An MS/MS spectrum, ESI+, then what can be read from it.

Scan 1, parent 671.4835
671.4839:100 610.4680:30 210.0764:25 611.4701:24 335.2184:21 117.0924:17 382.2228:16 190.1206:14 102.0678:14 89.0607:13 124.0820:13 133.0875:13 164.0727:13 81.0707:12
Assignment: The ion is C39H68NaO7+. This scan alone may not settle the call. tR 370 s.

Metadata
Sample origin: Zea mays with Bacillus subtilis
Acquired on: Q-Exactive
Preparation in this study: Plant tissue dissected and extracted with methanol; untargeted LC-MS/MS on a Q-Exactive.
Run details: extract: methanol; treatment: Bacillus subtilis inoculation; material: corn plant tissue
Data set: Corn-Bacillus Interaction V
